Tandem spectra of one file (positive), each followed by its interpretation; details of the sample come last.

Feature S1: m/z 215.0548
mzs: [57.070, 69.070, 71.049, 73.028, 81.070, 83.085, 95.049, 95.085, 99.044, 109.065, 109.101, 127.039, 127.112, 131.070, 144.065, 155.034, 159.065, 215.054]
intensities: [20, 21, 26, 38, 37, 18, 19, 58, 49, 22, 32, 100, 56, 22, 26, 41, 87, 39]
ion: [null, "C5H9+ (loss of C4H2O6)", "C4H7O+ (loss of C5H4O5)", "C3H5O2+ (loss of C6H6O4)", "C6H9+ (loss of C3H2O6)", "C6H11+ (loss of C3O6)", "C6H7O+ (loss of C3H4O5)", null, "C5H7O2+ (loss of C4H4O4)", "C7H9O+ (loss of C2H2O5)", null, "C6H7O3+ (loss of C3H4O3)", null, "C6H11O3+ (loss of C3O3)", null, "C7H7O4+ (loss of C2H4O2)", "C7H11O4+ (loss of C2O2)", "C9H11O6+ precursor"]
Annotation?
C9H11O6+; most likely C9H10O6 as [M+H]+. No structure assigned. Eluted at 0.2 min.

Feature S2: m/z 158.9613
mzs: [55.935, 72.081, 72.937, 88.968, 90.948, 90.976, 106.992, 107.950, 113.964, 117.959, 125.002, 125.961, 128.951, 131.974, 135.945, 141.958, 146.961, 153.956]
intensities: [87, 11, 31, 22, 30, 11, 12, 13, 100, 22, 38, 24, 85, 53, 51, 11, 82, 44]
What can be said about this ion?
Likely inorganic or metal-containing ion. Eluted at 0.2 min.

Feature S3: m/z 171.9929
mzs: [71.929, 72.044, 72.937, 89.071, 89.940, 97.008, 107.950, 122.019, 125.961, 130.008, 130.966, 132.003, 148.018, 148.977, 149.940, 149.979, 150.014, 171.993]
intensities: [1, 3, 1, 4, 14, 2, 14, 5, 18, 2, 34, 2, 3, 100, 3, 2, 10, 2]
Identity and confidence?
Likely inorganic or metal-containing ion. Eluted at 0.2 min.

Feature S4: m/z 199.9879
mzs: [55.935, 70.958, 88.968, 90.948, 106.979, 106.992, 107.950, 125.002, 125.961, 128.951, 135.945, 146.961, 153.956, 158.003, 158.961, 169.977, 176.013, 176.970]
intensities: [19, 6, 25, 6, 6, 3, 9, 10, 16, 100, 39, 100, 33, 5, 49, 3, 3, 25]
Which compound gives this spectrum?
Likely inorganic or metal-containing ion. Eluted at 0.2 min.

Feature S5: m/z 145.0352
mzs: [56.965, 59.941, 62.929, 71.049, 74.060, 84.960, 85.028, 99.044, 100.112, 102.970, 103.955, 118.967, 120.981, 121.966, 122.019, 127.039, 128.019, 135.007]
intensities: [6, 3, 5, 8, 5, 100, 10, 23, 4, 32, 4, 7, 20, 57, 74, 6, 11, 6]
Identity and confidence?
Low-mass fragments fit 99.044 C5H7O2+, 85.028 C4H5O2+, 74.060 C3H8NO+, 71.049 C4H7O+. Eluted at 0.2 min.

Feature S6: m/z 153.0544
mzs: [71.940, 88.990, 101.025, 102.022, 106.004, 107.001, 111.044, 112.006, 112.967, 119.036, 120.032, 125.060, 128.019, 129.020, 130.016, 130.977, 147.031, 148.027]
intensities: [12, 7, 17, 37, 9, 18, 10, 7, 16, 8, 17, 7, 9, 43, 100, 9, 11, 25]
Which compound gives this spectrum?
Best ion formula, uncertain: C8H9O3+. Much of the strong signal is not assigned to this ion. Eluted at 0.2 min.

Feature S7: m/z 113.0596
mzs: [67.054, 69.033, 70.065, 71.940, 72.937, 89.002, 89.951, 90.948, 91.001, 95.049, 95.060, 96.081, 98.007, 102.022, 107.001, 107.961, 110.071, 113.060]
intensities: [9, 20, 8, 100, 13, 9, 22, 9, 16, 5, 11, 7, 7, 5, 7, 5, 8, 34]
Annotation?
C6H9O2+; most likely C6H8O2 as [M+H]+. No structure assigned. Eluted at 0.2 min.

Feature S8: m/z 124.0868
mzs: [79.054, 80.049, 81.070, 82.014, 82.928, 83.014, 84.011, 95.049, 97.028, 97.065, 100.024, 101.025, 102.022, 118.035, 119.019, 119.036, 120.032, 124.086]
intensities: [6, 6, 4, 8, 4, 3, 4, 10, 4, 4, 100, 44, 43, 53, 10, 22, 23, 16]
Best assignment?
Best ion formula, uncertain: C6H10N3+. This spectrum alone may not be enough to confirm it. Much of the strong signal is not assigned to this ion. Eluted at 0.2 min.

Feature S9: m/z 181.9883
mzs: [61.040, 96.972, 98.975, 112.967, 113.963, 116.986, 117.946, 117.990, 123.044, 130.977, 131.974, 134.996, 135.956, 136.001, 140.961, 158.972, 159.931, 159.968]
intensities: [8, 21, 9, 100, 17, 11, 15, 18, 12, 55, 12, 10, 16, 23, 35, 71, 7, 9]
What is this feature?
Likely inorganic or metal-containing ion. This scan alone may not settle the call. Eluted at 0.2 min.

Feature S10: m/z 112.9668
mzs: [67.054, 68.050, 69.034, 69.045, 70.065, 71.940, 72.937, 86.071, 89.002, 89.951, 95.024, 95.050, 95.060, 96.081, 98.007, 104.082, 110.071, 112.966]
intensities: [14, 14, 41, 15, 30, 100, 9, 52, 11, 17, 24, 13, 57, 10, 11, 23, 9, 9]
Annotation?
Unassigned. Eluted at 0.2 min.

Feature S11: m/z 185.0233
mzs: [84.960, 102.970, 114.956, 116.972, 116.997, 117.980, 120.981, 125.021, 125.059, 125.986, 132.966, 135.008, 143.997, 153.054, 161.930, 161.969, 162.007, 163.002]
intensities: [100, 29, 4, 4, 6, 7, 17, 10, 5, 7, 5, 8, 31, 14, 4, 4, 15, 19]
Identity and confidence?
Probably not a sample metabolite as such: calcium adduct ion, CaC5H9N2O3+. Eluted at 0.3 min.

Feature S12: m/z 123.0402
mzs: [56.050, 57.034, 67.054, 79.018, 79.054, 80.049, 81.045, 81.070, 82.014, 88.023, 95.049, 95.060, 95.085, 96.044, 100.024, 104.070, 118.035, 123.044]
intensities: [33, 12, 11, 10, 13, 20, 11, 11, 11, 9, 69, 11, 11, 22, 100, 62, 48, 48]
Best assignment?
Probably not a sample metabolite as such: magnesium adduct ion, MgC4H7N2O+. This scan alone may not settle the call. Eluted at 0.3 min.

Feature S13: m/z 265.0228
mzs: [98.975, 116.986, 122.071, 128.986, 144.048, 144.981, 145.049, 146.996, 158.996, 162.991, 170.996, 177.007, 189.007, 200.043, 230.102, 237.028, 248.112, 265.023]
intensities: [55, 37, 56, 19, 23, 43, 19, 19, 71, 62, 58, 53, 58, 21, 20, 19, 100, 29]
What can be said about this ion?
Likely metal adduct ion. Eluted at 0.3 min.

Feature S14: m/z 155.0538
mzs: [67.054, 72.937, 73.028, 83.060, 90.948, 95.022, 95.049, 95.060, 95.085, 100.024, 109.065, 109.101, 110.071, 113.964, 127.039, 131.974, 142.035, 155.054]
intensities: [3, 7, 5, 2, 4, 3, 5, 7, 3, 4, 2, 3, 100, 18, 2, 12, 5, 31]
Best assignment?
Best ion formula, uncertain: C3H8N4NaO2+. This scan alone may not settle the call. Much of the strong signal is not assigned to this ion. Eluted at 0.3 min.

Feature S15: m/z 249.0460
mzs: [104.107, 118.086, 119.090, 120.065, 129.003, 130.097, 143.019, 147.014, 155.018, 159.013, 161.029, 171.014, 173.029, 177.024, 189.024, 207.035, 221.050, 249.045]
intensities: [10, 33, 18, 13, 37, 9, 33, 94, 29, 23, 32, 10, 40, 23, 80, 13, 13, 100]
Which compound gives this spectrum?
Precursor loses CO to 221.050, C2H2O to 207.035, C2H4O2 to 189.024. Eluted at 0.3 min.

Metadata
Instrument: Q Exactive
Preparation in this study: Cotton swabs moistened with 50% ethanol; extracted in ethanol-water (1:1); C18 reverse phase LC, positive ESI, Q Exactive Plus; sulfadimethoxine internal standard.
Run type: pooled QC
Method: C18 positive ESI Q Exactive Plus
Data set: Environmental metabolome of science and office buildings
Keywords: built environment
